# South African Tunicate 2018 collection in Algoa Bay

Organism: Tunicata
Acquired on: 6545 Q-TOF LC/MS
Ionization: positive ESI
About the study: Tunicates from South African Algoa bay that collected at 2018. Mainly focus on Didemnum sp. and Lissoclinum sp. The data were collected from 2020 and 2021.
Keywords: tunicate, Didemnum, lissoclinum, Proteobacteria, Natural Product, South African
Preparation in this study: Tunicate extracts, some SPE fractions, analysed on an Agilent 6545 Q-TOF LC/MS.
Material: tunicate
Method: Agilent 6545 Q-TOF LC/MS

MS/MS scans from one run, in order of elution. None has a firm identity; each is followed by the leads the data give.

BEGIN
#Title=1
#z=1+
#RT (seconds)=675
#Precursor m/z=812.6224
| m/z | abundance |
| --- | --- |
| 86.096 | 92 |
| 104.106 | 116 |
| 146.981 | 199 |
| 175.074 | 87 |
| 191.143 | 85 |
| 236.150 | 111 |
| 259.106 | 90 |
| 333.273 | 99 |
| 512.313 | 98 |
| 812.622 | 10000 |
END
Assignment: Tentative composition C44H87NNaO10+. This scan alone may not settle the call.

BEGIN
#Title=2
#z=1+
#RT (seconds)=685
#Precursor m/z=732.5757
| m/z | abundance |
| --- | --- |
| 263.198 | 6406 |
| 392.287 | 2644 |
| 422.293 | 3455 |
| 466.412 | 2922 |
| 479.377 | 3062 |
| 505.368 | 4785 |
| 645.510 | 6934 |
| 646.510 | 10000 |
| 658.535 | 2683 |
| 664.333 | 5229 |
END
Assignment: Tentative composition C42H79NNaO7+. This ion alone may not settle the call.

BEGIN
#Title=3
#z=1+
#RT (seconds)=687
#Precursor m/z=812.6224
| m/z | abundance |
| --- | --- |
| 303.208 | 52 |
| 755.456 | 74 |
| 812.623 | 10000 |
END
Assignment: Tentative composition C44H87NNaO10+. This scan alone may not settle the call.

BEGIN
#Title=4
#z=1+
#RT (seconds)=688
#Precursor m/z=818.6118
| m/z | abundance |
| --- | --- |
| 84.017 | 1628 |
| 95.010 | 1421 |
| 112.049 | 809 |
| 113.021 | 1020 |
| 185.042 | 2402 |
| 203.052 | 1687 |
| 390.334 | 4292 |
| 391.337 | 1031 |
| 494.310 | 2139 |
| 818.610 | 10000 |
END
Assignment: A weak lead: HexCer 40:3;O3, C46H85NO9, [M+Na]+.
Peak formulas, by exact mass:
- 95.010 = C3H4NaO2+
- 113.021 = C3H6NaO3+
- 185.042 = C6H10NaO5+
- 203.052 = C6H12NaO6+
- 390.334 = C23H45NNaO2+
- 818.610 = precursor

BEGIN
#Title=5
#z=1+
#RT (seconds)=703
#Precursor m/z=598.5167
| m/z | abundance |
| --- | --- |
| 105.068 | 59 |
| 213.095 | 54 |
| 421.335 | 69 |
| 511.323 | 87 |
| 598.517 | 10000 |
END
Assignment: Tentative composition C37H69NNaO3+. This ion alone may not settle the call.

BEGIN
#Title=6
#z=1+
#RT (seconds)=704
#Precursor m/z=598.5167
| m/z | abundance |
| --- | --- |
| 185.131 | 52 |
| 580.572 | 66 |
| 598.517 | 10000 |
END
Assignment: Tentative composition C37H69NNaO3+. This ion alone may not settle the call.

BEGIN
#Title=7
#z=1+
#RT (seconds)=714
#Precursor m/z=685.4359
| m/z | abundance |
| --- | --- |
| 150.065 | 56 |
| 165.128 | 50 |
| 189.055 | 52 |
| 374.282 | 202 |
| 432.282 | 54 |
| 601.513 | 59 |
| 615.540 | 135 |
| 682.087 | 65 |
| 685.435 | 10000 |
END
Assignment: Ion formula C42H63NaO4P+; adduct and structure open. This ion alone may not settle the call.

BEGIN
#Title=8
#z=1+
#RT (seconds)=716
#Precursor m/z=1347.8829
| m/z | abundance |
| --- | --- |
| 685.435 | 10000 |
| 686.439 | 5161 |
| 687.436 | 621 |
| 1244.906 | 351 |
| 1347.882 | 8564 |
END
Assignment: Ion formula C84H126NaO8P2+; adduct and structure open. This ion alone may not settle the call. Much of the strong signal is not assigned to this ion.

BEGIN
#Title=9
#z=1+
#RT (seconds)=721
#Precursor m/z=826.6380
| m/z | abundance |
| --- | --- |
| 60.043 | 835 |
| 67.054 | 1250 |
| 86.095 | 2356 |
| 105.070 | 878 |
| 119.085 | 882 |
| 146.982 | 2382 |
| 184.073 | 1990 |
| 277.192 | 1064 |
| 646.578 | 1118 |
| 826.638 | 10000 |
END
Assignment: By mass alone: 119.085 C9H11+, 105.070 C8H9+, 67.054 C5H7+, 60.043 C2H6NO+.

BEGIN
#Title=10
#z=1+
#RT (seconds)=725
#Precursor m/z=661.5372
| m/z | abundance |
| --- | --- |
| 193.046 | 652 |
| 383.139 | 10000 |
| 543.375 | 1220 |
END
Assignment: Tentative composition C39H74NaO6+. This scan alone may not settle the call. Much of the strong signal is not assigned to this ion.

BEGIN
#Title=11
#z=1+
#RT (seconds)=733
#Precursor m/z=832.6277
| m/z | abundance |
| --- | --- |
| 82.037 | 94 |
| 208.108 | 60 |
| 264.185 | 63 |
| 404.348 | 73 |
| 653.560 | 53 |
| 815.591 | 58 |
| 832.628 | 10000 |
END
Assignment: Tentative composition C47H87NNaO9+. Class: Sphingolipids. This scan alone may not settle the call.
Peak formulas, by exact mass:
- 208.108 = C12H16O3+•
- 404.348 = C24H47NNaO2+
- 832.628 = precursor

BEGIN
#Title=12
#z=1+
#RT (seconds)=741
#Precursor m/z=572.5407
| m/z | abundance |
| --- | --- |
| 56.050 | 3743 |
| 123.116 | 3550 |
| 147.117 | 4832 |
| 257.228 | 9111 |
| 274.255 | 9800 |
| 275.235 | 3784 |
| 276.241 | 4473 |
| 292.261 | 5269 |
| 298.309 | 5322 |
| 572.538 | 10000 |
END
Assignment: Tentative composition C38H70NO2+. This scan alone may not settle the call.

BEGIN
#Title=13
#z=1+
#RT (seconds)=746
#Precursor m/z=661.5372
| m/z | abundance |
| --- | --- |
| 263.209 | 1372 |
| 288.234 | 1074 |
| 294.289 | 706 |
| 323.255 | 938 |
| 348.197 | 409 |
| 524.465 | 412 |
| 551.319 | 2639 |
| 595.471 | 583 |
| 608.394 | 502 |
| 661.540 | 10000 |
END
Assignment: Tentative composition C39H74NaO6+. This scan alone may not settle the call.

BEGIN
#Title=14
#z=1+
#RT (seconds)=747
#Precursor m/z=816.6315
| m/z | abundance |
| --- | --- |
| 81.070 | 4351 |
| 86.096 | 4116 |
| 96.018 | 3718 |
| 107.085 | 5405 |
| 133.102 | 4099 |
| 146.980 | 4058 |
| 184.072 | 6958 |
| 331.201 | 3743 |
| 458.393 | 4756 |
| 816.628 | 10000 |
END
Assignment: By mass alone: 107.085 C8H11+, 86.096 C5H12N+, 81.070 C6H9+.

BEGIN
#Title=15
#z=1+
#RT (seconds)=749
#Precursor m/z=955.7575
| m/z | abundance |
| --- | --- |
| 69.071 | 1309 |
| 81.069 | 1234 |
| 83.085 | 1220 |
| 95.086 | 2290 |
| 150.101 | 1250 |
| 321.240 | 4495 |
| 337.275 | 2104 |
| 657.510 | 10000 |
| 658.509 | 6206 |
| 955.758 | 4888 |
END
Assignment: Tentative composition C57H104NaO9+.
Peak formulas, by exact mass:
- 69.071 = C5H9+
- 81.069 = C6H9+
- 83.085 = C6H11+
- 95.086 = C7H11+
- 321.240 = C18H34NaO3+
- 337.275 = C21H37O3+
- 657.510 = C41H69O6+
- 955.758 = precursor
